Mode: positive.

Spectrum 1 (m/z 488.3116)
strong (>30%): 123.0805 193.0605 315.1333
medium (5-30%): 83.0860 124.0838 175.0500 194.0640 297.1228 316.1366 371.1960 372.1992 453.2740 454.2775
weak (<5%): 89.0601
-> C27H42N3O5+; most likely C27H38N2O5 as [M+NH4]+. No structure assigned. Confidence 0.89. RT 382 s.
Annotated peaks: m/z 83.0860 C6H11+ | m/z 123.0805 C8H11O+ | m/z 175.0500 C9H7N2O2+ | m/z 193.0605 C9H9N2O3+ | m/z 315.1333 C17H19N2O4+ | m/z 371.1960 C21H27N2O4+ | m/z 453.2740 C27H37N2O4+ (loss of H2O + NH3)

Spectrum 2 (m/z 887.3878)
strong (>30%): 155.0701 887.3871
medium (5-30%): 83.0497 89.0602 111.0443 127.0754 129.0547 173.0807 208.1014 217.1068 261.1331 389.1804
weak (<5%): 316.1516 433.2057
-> C40H64NaO20+; most likely C40H64O20 as [M+Na]+. No structure assigned. Another ion of the same compound would help confirm this. Confidence 0.80. RT 383 s.
Annotated peaks: m/z 83.0497 C5H7O+ | m/z 89.0602 C4H9O2+ | m/z 111.0443 C6H7O2+ | m/z 127.0754 C7H11O2+ | m/z 129.0547 C6H9O3+ | m/z 173.0807 C8H13O4+ | m/z 217.1068 C10H17O5+ | m/z 261.1331 C12H21O6+ | m/z 887.3871 precursor

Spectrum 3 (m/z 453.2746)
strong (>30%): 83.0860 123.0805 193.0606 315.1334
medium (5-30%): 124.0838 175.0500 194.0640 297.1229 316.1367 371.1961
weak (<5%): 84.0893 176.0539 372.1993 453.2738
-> Ion formula probably C27H37N2O4+. Confidence 0.52. RT 383 s.
Annotated peaks: m/z 83.0860 C6H11+ | m/z 123.0805 C8H11O+ | m/z 175.0500 C9H7N2O2+ | m/z 193.0606 C9H9N2O3+ | m/z 297.1229 C17H17N2O3+ | m/z 315.1334 C17H19N2O4+ | m/z 371.1961 C21H27N2O4+ (loss of C6H10) | m/z 453.2738 precursor

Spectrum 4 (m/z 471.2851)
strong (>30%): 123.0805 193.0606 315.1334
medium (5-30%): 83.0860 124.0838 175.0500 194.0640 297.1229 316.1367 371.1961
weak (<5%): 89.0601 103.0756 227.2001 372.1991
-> Ion formula probably C27H39N2O5+. Confidence 0.52. RT 384 s.
Annotated peaks: m/z 83.0860 C6H11+ | m/z 103.0756 C5H11O2+ | m/z 123.0805 C8H11O+ | m/z 175.0500 C9H7N2O2+ | m/z 193.0606 C9H9N2O3+ | m/z 297.1229 C17H17N2O3+ | m/z 315.1334 C17H19N2O4+ | m/z 371.1961 C21H27N2O4+

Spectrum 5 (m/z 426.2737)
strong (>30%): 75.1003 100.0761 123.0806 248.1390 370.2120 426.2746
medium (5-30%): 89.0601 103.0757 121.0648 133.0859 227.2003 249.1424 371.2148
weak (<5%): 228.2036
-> Ion formula probably C25H36N3O3+. Confidence 0.66. RT 385 s.
Annotated peaks: m/z 100.0761 C5H10NO+ | m/z 103.0757 C5H11O2+ | m/z 121.0648 C8H9O+ | m/z 123.0806 C8H11O+ | m/z 227.2003 C14H27O2+ | m/z 248.1390 C13H18N3O2+ | m/z 370.2120 C21H28N3O3+ (loss of C4H8) | m/z 426.2746 precursor

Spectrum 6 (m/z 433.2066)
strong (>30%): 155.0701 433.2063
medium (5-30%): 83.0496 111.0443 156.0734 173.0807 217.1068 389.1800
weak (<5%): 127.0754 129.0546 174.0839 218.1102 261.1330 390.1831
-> [M+H]+ of C20H32O10; best candidate, uncertain: 1,4,7,14,17,20-hexaoxacyclohexacosane-8,13,21,26-tetrone, O=C1CCCCC(=O)OCCOCCOC(=O)CCCCC(=O)OCCOCCO1. Class: Carboxylic acids and derivatives. Confidence 0.67. RT 392 s.
Annotated peaks: m/z 83.0496 C5H7O+ | m/z 111.0443 C6H7O2+ | m/z 127.0754 C7H11O2+ | m/z 173.0807 C8H13O4+ | m/z 217.1068 C10H17O5+ | m/z 389.1800 C18H29O9+ (loss of C2H4O) | m/z 433.2063 precursor
Ranked candidates for C20H32O10 [M+H]+: 1,4,7,14,17,20-hexaoxacyclohexacosane-8,13,21,26-tetrone, O=C1CCCCC(=O)OCCOCCOC(=O)CCCCC(=O)OCCOCCO1 (0.67) | not listed (0.33)

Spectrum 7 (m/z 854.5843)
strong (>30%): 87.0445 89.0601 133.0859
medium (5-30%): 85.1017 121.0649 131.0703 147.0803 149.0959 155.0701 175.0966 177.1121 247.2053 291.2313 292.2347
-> [M+NH4]+ of C43H80O15; a weak lead is CCCCCCCCCc1ccc(OCCOCCOCCOCCOCCOCCOCCOCCOCCOCCOCCOCCOCCOCCO)cc1 or something close to it. Confidence 0.52. RT 392 s.
Annotated peaks: m/z 85.1017 C6H13+ | m/z 87.0445 C4H7O2+ | m/z 89.0601 C4H9O2+ | m/z 121.0649 C8H9O+ | m/z 131.0703 C6H11O3+ | m/z 147.0803 C10H11O+ | m/z 149.0959 C10H13O+ | m/z 175.0966 C8H15O4+ | m/z 177.1121 C8H17O4+ | m/z 247.2053 C17H27O+ | m/z 291.2313 C19H31O2+
Ranked candidates for C43H80O15 [M+NH4]+: CCCCCCCCCc1ccc(OCCOCCOCCOCCOCCOCCOCCOCCOCCOCCOCCOCCOCCOCCO)cc1 (0.33) | CCC(C)CCC(CC)c1ccc(OCCOCCOCCOCCOCCOCCOCCOCCOCCOCCOCCOCCOCCOCCO)cc1 (0.06) | CCCCCCC(C)(C)c1ccc(OCCOCCOCCOCCOCCOCCOCCOCCOCCOCCOCCOCCOCCOCCO)cc1 (0.04) | not listed (0.57)

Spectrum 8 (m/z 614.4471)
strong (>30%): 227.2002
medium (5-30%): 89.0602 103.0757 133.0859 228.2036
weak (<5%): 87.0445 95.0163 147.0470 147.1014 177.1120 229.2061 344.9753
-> [M+NH4]+ of C30H60O11; a weak lead is CCCCCCCCCCCC(=O)OCCOCCOCCOCCOCCOCCOCCOCCOCCO or something close to it. Class: Fatty Acyls. Confidence 0.60. RT 393 s.
Annotated peaks: m/z 89.0602 C4H9O2+ | m/z 103.0757 C5H11O2+ | m/z 227.2002 C14H27O2+
Ranked candidates for C30H60O11 [M+NH4]+: CCCCCCCCCCCC(=O)OCCOCCOCCOCCOCCOCCOCCOCCOCCO (0.60) | not listed (0.40)

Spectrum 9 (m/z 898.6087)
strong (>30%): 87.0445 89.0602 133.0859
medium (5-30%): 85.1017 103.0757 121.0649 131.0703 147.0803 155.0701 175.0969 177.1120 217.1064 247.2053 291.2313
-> [M+NH4]+ of C45H84O16; a weak lead is CCCCCCCCCc1ccc(OCCOCCOCCOCCOCCOCCOCCOCCOCCOCCOCCOCCOCCOCCOCCO)cc1 or something close to it. Confidence 0.52. RT 393 s.
Annotated peaks: m/z 85.1017 C6H13+ | m/z 87.0445 C4H7O2+ | m/z 89.0602 C4H9O2+ | m/z 103.0757 C5H11O2+ | m/z 121.0649 C8H9O+ | m/z 131.0703 C6H11O3+ | m/z 147.0803 C10H11O+ | m/z 175.0969 C8H15O4+ | m/z 177.1120 C8H17O4+ | m/z 217.1064 C10H17O5+ | m/z 247.2053 C17H27O+ | m/z 291.2313 C19H31O2+
Ranked candidates for C45H84O16 [M+NH4]+: CCCCCCCCCc1ccc(OCCOCCOCCOCCOCCOCCOCCOCCOCCOCCOCCOCCOCCOCCOCCO)cc1 (0.39) | CCC(C)CCC(CC)c1ccc(OCCOCCOCCOCCOCCOCCOCCOCCOCCOCCOCCOCCOCCOCCOCCO)cc1 (0.04) | not listed (0.57)

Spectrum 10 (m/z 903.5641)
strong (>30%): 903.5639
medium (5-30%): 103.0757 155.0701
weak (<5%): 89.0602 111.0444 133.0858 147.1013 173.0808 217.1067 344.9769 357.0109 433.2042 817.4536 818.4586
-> [M+Na]+ of C45H84O16; a weak lead is CCCCCCCCCc1ccc(OCCOCCOCCOCCOCCOCCOCCOCCOCCOCCOCCOCCOCCOCCOCCO)cc1 or something close to it. Another ion of the same compound would help confirm this. Confidence 0.50. RT 394 s.
Annotated peaks: m/z 89.0602 C4H9O2+ | m/z 103.0757 C5H11O2+ | m/z 111.0444 C6H7O2+ | m/z 147.1013 C7H15O3+ | m/z 173.0808 C8H13O4+ | m/z 217.1067 C10H17O5+ | m/z 817.4536 C39H70NaO16+ (loss of C6H14) | m/z 903.5639 precursor

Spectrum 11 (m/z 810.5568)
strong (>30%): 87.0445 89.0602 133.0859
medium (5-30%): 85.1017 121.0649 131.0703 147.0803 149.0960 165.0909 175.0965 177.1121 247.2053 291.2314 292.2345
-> [M+NH4]+ of C41H76O14; a weak lead is CCCCCCCCCc1ccc(OCCOCCOCCOCCOCCOCCOCCOCCOCCOCCOCCOCCOCCO)cc1 or something close to it. Class: Phenol ethers. Confidence 0.52. RT 394 s.
Annotated peaks: m/z 85.1017 C6H13+ | m/z 87.0445 C4H7O2+ | m/z 89.0602 C4H9O2+ | m/z 121.0649 C8H9O+ | m/z 131.0703 C6H11O3+ | m/z 147.0803 C10H11O+ | m/z 149.0960 C10H13O+ | m/z 165.0909 C10H13O2+ | m/z 175.0965 C8H15O4+ | m/z 177.1121 C8H17O4+ | m/z 247.2053 C17H27O+ | m/z 291.2314 C19H31O2+
Ranked candidates for C41H76O14 [M+NH4]+: CCCCCCCCCc1ccc(OCCOCCOCCOCCOCCOCCOCCOCCOCCOCCOCCOCCOCCO)cc1 (0.23) | CCCCCCC(C)(C)c1ccc(OCCOCCOCCOCCOCCOCCOCCOCCOCCOCCOCCOCCOCCO)cc1 (0.05) | CCC(C)CCC(CC)c1ccc(OCCOCCOCCOCCOCCOCCOCCOCCOCCOCCOCCOCCOCCO)cc1 (0.05) | CCCCCC(C)(CC)c1ccc(OCCOCCOCCOCCOCCOCCOCCOCCOCCOCCOCCOCCOCCO)cc1 (0.03) | not listed (0.64)

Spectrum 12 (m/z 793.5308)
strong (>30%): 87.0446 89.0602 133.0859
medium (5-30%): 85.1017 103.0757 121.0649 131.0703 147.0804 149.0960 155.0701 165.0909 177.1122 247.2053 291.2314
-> [M+H]+ of C41H76O14; a weak lead is CCCCCCCCCc1ccc(OCCOCCOCCOCCOCCOCCOCCOCCOCCOCCOCCOCCOCCO)cc1 or something close to it. Class: Phenol ethers. Confidence 0.52. RT 395 s.
Annotated peaks: m/z 85.1017 C6H13+ | m/z 87.0446 C4H7O2+ | m/z 89.0602 C4H9O2+ | m/z 103.0757 C5H11O2+ | m/z 121.0649 C8H9O+ | m/z 131.0703 C6H11O3+ | m/z 147.0804 C10H11O+ | m/z 149.0960 C10H13O+ | m/z 165.0909 C10H13O2+ | m/z 177.1122 C8H17O4+ | m/z 247.2053 C17H27O+ | m/z 291.2314 C19H31O2+
Ranked candidates for C41H76O14 [M+H]+: CCCCCCCCCc1ccc(OCCOCCOCCOCCOCCOCCOCCOCCOCCOCCOCCOCCOCCO)cc1 (0.31) | CCC(C)CCC(CC)c1ccc(OCCOCCOCCOCCOCCOCCOCCOCCOCCOCCOCCOCCOCCO)cc1 (0.05) | CCCCCCC(C)(C)c1ccc(OCCOCCOCCOCCOCCOCCOCCOCCOCCOCCOCCOCCOCCO)cc1 (0.03) | not listed (0.61)

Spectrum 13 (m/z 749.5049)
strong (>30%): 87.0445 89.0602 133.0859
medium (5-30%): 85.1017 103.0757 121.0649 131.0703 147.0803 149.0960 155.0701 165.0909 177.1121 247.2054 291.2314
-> [M+H]+ of C39H72O13; a weak lead is CCCCCCCCCc1ccc(OCCOCCOCCOCCOCCOCCOCCOCCOCCOCCOCCOCCO)cc1 or something close to it. Class: Phenol ethers. Confidence 0.52. RT 398 s.
Annotated peaks: m/z 85.1017 C6H13+ | m/z 87.0445 C4H7O2+ | m/z 89.0602 C4H9O2+ | m/z 103.0757 C5H11O2+ | m/z 121.0649 C8H9O+ | m/z 131.0703 C6H11O3+ | m/z 147.0803 C10H11O+ | m/z 149.0960 C10H13O+ | m/z 165.0909 C10H13O2+ | m/z 177.1121 C8H17O4+ | m/z 247.2054 C17H27O+ | m/z 291.2314 C19H31O2+
Ranked candidates for C39H72O13 [M+H]+: CCCCCCCCCc1ccc(OCCOCCOCCOCCOCCOCCOCCOCCOCCOCCOCCOCCO)cc1 (0.38) | not listed (0.62)

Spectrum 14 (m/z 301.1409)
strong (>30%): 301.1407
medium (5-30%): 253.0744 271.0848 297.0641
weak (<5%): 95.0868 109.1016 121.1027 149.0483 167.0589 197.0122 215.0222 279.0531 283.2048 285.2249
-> Ion formula probably C16H22NaO4+. This scan alone may not settle the call. RT 400 s.

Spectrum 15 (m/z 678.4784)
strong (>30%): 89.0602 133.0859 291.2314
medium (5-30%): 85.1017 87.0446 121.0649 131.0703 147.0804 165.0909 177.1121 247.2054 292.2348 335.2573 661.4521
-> [M+NH4]+ of C35H64O11; a weak lead is CCCCCCCCCc1ccc(OCCOCCOCCOCCOCCOCCOCCOCCOCCOCCO)cc1 or something close to it. Class: Phenol ethers. Confidence 0.52. RT 400 s.
Annotated peaks: m/z 85.1017 C6H13+ | m/z 87.0446 C4H7O2+ | m/z 89.0602 C4H9O2+ | m/z 121.0649 C8H9O+ | m/z 131.0703 C6H11O3+ | m/z 147.0804 C10H11O+ | m/z 165.0909 C10H13O2+ | m/z 177.1121 C8H17O4+ | m/z 247.2054 C17H27O+ | m/z 291.2314 C19H31O2+ | m/z 335.2573 C21H35O3+ | m/z 661.4521 C35H65O11+ (loss of NH3)
Ranked candidates for C35H64O11 [M+NH4]+: CCCCCCCCCc1ccc(OCCOCCOCCOCCOCCOCCOCCOCCOCCOCCO)cc1 (0.18) | CCCCCCC(C)(C)c1ccc(OCCOCCOCCOCCOCCOCCOCCOCCOCCOCCO)cc1 (0.14) | CC(C)CC(C)CC(C)c1ccc(OCCOCCOCCOCCOCCOCCOCCOCCOCCOCCO)cc1 (0.06) | not listed (0.62)

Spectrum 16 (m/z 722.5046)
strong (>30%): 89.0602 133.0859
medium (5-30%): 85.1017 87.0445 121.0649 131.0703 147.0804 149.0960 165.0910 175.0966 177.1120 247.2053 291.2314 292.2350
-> [M+NH4]+ of C37H68O12; a weak lead is CCCCCCCCCc1ccc(OCCOCCOCCOCCOCCOCCOCCOCCOCCOCCOCCO)cc1 or something close to it. Class: Phenol ethers. Confidence 0.52. RT 400 s.
Annotated peaks: m/z 85.1017 C6H13+ | m/z 87.0445 C4H7O2+ | m/z 89.0602 C4H9O2+ | m/z 121.0649 C8H9O+ | m/z 131.0703 C6H11O3+ | m/z 147.0804 C10H11O+ | m/z 149.0960 C10H13O+ | m/z 165.0910 C10H13O2+ | m/z 175.0966 C8H15O4+ | m/z 177.1120 C8H17O4+ | m/z 247.2053 C17H27O+ | m/z 291.2314 C19H31O2+
Ranked candidates for C37H68O12 [M+NH4]+: CCCCCCCCCc1ccc(OCCOCCOCCOCCOCCOCCOCCOCCOCCOCCOCCO)cc1 (0.34) | CCCCCCC(C)(C)c1ccc(OCCOCCOCCOCCOCCOCCOCCOCCOCCOCCOCCO)cc1 (0.09) | CCC(C)CCC(CC)c1ccc(OCCOCCOCCOCCOCCOCCOCCOCCOCCOCCOCCO)cc1 (0.04) | not listed (0.53)

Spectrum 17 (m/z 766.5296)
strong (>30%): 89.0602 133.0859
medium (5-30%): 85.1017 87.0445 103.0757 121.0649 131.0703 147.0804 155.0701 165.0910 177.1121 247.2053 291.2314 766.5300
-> [M+NH4]+ of C39H72O13; a weak lead is CCCCCCCCCc1ccc(OCCOCCOCCOCCOCCOCCOCCOCCOCCOCCOCCOCCO)cc1 or something close to it. Confidence 0.52. RT 400 s.
Annotated peaks: m/z 85.1017 C6H13+ | m/z 87.0445 C4H7O2+ | m/z 89.0602 C4H9O2+ | m/z 103.0757 C5H11O2+ | m/z 121.0649 C8H9O+ | m/z 131.0703 C6H11O3+ | m/z 147.0804 C10H11O+ | m/z 165.0910 C10H13O2+ | m/z 177.1121 C8H17O4+ | m/z 247.2053 C17H27O+ | m/z 291.2314 C19H31O2+ | m/z 766.5300 precursor
Ranked candidates for C39H72O13 [M+NH4]+: CCCCCCCCCc1ccc(OCCOCCOCCOCCOCCOCCOCCOCCOCCOCCOCCOCCO)cc1 (0.33) | CCCCCCC(C)(C)c1ccc(OCCOCCOCCOCCOCCOCCOCCOCCOCCOCCOCCOCCO)cc1 (0.04) | not listed (0.63)

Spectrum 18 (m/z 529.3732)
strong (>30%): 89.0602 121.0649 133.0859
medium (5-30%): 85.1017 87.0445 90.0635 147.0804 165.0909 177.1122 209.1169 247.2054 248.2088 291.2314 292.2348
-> C29H53O8+; most likely C29H52O8 as [M+H]+. No structure assigned. Confidence 0.99. RT 401 s.
Annotated peaks: m/z 85.1017 C6H13+ | m/z 87.0445 C4H7O2+ | m/z 121.0649 C8H9O+ | m/z 147.0804 C10H11O+ | m/z 165.0909 C10H13O2+ | m/z 209.1169 C12H17O3+ | m/z 247.2054 C17H27O+ | m/z 291.2314 C19H31O2+
Ranked candidates for C29H52O8 [M+H]+: CCCCCCCCCc1ccc(OCCOCCOCCOCCOCCOCCOCCO)cc1 (0.22) | CCCCCCC(C)(C)c1ccc(OCCOCCOCCOCCOCCOCCOCCO)cc1 (0.15) | not listed (0.63)

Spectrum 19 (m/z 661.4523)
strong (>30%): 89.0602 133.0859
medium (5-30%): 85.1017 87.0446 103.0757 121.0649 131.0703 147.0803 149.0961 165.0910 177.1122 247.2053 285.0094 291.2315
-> [M+H]+ of C35H64O11; a weak lead is CCCCCCCCCc1ccc(OCCOCCOCCOCCOCCOCCOCCOCCOCCOCCO)cc1 or something close to it. Class: Phenol ethers. Confidence 0.52. RT 402 s.
Annotated peaks: m/z 85.1017 C6H13+ | m/z 87.0446 C4H7O2+ | m/z 89.0602 C4H9O2+ | m/z 103.0757 C5H11O2+ | m/z 121.0649 C8H9O+ | m/z 131.0703 C6H11O3+ | m/z 147.0803 C10H11O+ | m/z 149.0961 C10H13O+ | m/z 165.0910 C10H13O2+ | m/z 177.1122 C8H17O4+ | m/z 247.2053 C17H27O+ | m/z 291.2315 C19H31O2+
Ranked candidates for C35H64O11 [M+H]+: CCCCCCCCCc1ccc(OCCOCCOCCOCCOCCOCCOCCOCCOCCOCCO)cc1 (0.28) | CC(C)C(C)CC(C)(C)c1ccc(OCCOCCOCCOCCOCCOCCOCCOCCOCCOCCO)cc1 (0.07) | CCCCCCC(C)(C)c1ccc(OCCOCCOCCOCCOCCOCCOCCOCCOCCOCCO)cc1 (0.03) | CCC(C)CCC(CC)c1ccc(OCCOCCOCCOCCOCCOCCOCCOCCOCCOCCO)cc1 (0.03) | CC(C)CCCCCCc1ccc(OCCOCCOCCOCCOCCOCCOCCOCCOCCOCCO)cc1 (0.03) | not listed (0.56)

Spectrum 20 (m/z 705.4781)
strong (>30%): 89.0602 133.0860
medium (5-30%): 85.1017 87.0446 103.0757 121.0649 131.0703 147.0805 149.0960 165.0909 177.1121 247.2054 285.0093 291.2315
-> [M+H]+ of C37H68O12; a weak lead is CCCCCCCCCc1ccc(OCCOCCOCCOCCOCCOCCOCCOCCOCCOCCOCCO)cc1 or something close to it. Class: Phenol ethers. Confidence 0.52. RT 402 s.
Annotated peaks: m/z 85.1017 C6H13+ | m/z 87.0446 C4H7O2+ | m/z 89.0602 C4H9O2+ | m/z 103.0757 C5H11O2+ | m/z 121.0649 C8H9O+ | m/z 131.0703 C6H11O3+ | m/z 147.0805 C10H11O+ | m/z 149.0960 C10H13O+ | m/z 165.0909 C10H13O2+ | m/z 177.1121 C8H17O4+ | m/z 247.2054 C17H27O+ | m/z 285.0093 C7H9O12+ | m/z 291.2315 C19H31O2+
Ranked candidates for C37H68O12 [M+H]+: CCCCCCCCCc1ccc(OCCOCCOCCOCCOCCOCCOCCOCCOCCOCCOCCO)cc1 (0.38) | CCCCCCC(C)(C)c1ccc(OCCOCCOCCOCCOCCOCCOCCOCCOCCOCCOCCO)cc1 (0.04) | CCC(C)CCC(CC)c1ccc(OCCOCCOCCOCCOCCOCCOCCOCCOCCOCCOCCO)cc1 (0.03) | not listed (0.55)

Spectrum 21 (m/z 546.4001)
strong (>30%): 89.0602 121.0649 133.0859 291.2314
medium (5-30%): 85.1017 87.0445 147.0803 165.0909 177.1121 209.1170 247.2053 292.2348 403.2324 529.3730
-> [M+NH4]+ of C29H52O8; a weak lead is CCCCCCCCCc1ccc(OCCOCCOCCOCCOCCOCCOCCO)cc1 or something close to it. Class: Benzene and substituted derivatives. Confidence 0.52. RT 404 s.
Annotated peaks: m/z 85.1017 C6H13+ | m/z 87.0445 C4H7O2+ | m/z 121.0649 C8H9O+ | m/z 147.0803 C10H11O+ | m/z 165.0909 C10H13O2+ | m/z 209.1170 C12H17O3+ | m/z 247.2053 C17H27O+ | m/z 291.2314 C19H31O2+ | m/z 403.2324 C20H35O8+ | m/z 529.3730 C29H53O8+ (loss of NH3)
Ranked candidates for C29H52O8 [M+NH4]+: CCCCCCCCCc1ccc(OCCOCCOCCOCCOCCOCCOCCO)cc1 (0.22) | CCCCCCC(C)(C)c1ccc(OCCOCCOCCOCCOCCOCCOCCO)cc1 (0.18) | not listed (0.60)

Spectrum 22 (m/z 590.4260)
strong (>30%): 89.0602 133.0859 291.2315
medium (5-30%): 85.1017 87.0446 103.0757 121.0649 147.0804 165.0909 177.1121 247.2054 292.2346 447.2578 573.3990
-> [M+NH4]+ of C31H56O9; a weak lead is CCCCCCCCCc1ccc(OCCOCCOCCOCCOCCOCCOCCOCCO)cc1 or something close to it. Class: Phenol ethers. Confidence 0.52. RT 404 s.
Annotated peaks: m/z 85.1017 C6H13+ | m/z 87.0446 C4H7O2+ | m/z 103.0757 C5H11O2+ | m/z 121.0649 C8H9O+ | m/z 147.0804 C10H11O+ | m/z 165.0909 C10H13O2+ | m/z 247.2054 C17H27O+ | m/z 291.2315 C19H31O2+ | m/z 447.2578 C22H39O9+ | m/z 573.3990 C31H57O9+ (loss of NH3)
Ranked candidates for C31H56O9 [M+NH4]+: CCCCCCCCCc1ccc(OCCOCCOCCOCCOCCOCCOCCOCCO)cc1 (0.30) | CCCCCCC(C)(C)c1ccc(OCCOCCOCCOCCOCCOCCOCCOCCO)cc1 (0.20) | not listed (0.50)

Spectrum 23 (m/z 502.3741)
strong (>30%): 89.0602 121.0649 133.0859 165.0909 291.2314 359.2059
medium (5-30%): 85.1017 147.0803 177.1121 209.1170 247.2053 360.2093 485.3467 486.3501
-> [M+NH4]+ of C27H48O7; a weak lead is CCCCCCCCCc1ccc(OCCOCCOCCOCCOCCOCCO)cc1 or something close to it. Class: Benzene and substituted derivatives. Confidence 0.51. RT 404 s.
Annotated peaks: m/z 85.1017 C6H13+ | m/z 121.0649 C8H9O+ | m/z 147.0803 C10H11O+ | m/z 165.0909 C10H13O2+ | m/z 209.1170 C12H17O3+ | m/z 247.2053 C17H27O+ | m/z 359.2059 C18H31O7+ | m/z 485.3467 C27H49O7+ (loss of NH3)
Ranked candidates for C27H48O7 [M+NH4]+: CCCCCCC(C)(C)c1ccc(OCCOCCOCCOCCOCCOCCO)cc1 (0.21) | CCCCCCCCCc1ccc(OCCOCCOCCOCCOCCOCCO)cc1 (0.14) | not listed (0.65)

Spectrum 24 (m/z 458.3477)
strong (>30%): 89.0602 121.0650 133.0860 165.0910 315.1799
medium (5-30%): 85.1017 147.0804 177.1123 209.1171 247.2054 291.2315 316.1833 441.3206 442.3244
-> [M+NH4]+ of C25H44O6; a weak lead is CCCCCCCCCc1ccc(OCCOCCOCCOCCOCCO)cc1 or something close to it. Confidence 0.51. RT 405 s.
Annotated peaks: m/z 85.1017 C6H13+ | m/z 121.0650 C8H9O+ | m/z 147.0804 C10H11O+ | m/z 165.0910 C10H13O2+ | m/z 209.1171 C12H17O3+ | m/z 247.2054 C17H27O+ | m/z 315.1799 C16H27O6+ | m/z 441.3206 C25H45O6+ (loss of NH3)
Ranked candidates for C25H44O6 [M+NH4]+: CCCCCCC(C)(C)c1ccc(OCCOCCOCCOCCOCCO)cc1 (0.28) | CCCCCCCCCc1ccc(OCCOCCOCCOCCOCCO)cc1 (0.14) | not listed (0.58)

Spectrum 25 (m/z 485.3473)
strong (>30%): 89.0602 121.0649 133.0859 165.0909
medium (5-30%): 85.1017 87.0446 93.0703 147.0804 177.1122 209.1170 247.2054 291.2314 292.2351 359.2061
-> [M+H]+ of C27H48O7; a weak lead is CCCCCCCCCc1ccc(OCCOCCOCCOCCOCCOCCO)cc1 or something close to it. Confidence 0.51. RT 406 s.
Annotated peaks: m/z 85.1017 C6H13+ | m/z 87.0446 C4H7O2+ | m/z 93.0703 C7H9+ | m/z 121.0649 C8H9O+ | m/z 147.0804 C10H11O+ | m/z 165.0909 C10H13O2+ | m/z 209.1170 C12H17O3+ | m/z 247.2054 C17H27O+ | m/z 291.2314 C19H31O2+ | m/z 359.2061 C18H31O7+
Ranked candidates for C27H48O7 [M+H]+: CCCCCCCCCc1ccc(OCCOCCOCCOCCOCCOCCO)cc1 (0.12) | CCCCCCC(C)(C)c1ccc(OCCOCCOCCOCCOCCOCCO)cc1 (0.12) | not listed (0.76)

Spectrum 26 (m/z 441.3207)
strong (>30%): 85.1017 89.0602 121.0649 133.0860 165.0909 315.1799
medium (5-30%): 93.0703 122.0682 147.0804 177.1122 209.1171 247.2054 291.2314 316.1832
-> [M+H]+ of C25H44O6; a weak lead is CCCCCCCCCc1ccc(OCCOCCOCCOCCOCCO)cc1 or something close to it. Class: Benzene and substituted derivatives. Confidence 0.51. RT 406 s.
Annotated peaks: m/z 85.1017 C6H13+ | m/z 93.0703 C7H9+ | m/z 121.0649 C8H9O+ | m/z 147.0804 C10H11O+ | m/z 165.0909 C10H13O2+ | m/z 209.1171 C12H17O3+ | m/z 247.2054 C17H27O+ | m/z 291.2314 C19H31O2+ | m/z 315.1799 C16H27O6+
Ranked candidates for C25H44O6 [M+H]+: CCCCCCC(C)(C)c1ccc(OCCOCCOCCOCCOCCO)cc1 (0.23) | CCCCCCCCCc1ccc(OCCOCCOCCOCCOCCO)cc1 (0.22) | not listed (0.55)

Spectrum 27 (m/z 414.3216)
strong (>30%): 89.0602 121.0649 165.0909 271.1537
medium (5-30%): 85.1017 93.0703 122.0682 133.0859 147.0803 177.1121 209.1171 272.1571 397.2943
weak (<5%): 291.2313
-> C23H44NO5+; most likely C23H40O5 as [M+NH4]+. No structure assigned. Confidence 0.99. RT 407 s.
Annotated peaks: m/z 85.1017 C6H13+ | m/z 93.0703 C7H9+ | m/z 121.0649 C8H9O+ | m/z 147.0803 C10H11O+ | m/z 165.0909 C10H13O2+ | m/z 209.1171 C12H17O3+ | m/z 271.1537 C14H23O5+ | m/z 397.2943 C23H41O5+ (loss of NH3)
Ranked candidates for C23H40O5 [M+NH4]+: CCCCCCC(C)(C)c1ccc(OCCOCCOCCOCCO)cc1 (0.30) | not listed (0.70)

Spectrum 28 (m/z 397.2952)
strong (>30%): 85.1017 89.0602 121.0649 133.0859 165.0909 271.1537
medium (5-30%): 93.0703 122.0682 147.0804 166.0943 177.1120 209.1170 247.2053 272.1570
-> [M+H]+ of C23H40O5; a weak lead is nonoxynol 4, CCCCCCCCCc1ccc(OCCOCCOCCOCCO)cc1 or something close to it. Confidence 0.51. RT 408 s.
Annotated peaks: m/z 85.1017 C6H13+ | m/z 93.0703 C7H9+ | m/z 121.0649 C8H9O+ | m/z 147.0804 C10H11O+ | m/z 165.0909 C10H13O2+ | m/z 209.1170 C12H17O3+ | m/z 247.2053 C17H27O+ | m/z 271.1537 C14H23O5+
Ranked candidates for C23H40O5 [M+H]+: CCCCCCC(C)(C)c1ccc(OCCOCCOCCOCCO)cc1 (0.25) | nonoxynol 4, CCCCCCCCCc1ccc(OCCOCCOCCOCCO)cc1 (0.19) | not listed (0.56)

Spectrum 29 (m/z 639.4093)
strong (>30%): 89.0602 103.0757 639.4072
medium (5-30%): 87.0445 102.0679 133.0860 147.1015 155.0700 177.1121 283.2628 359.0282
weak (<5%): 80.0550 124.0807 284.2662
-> [M+Na]+ of C33H60O10; a weak lead is Nonoxynol-9, CCCCCCCCCc1ccc(OCCOCCOCCOCCOCCOCCOCCOCCOCCO)cc1 or something close to it. Another ion of the same compound would help confirm this. Confidence 0.53. RT 411 s.
Annotated peaks: m/z 87.0445 C4H7O2+ | m/z 89.0602 C4H9O2+ | m/z 103.0757 C5H11O2+ | m/z 147.1015 C7H15O3+ | m/z 177.1121 C8H17O4+ | m/z 283.2628 C18H35O2+ | m/z 639.4072 precursor

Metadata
Species: Homo sapiens
MS platform: Q Exactive
Study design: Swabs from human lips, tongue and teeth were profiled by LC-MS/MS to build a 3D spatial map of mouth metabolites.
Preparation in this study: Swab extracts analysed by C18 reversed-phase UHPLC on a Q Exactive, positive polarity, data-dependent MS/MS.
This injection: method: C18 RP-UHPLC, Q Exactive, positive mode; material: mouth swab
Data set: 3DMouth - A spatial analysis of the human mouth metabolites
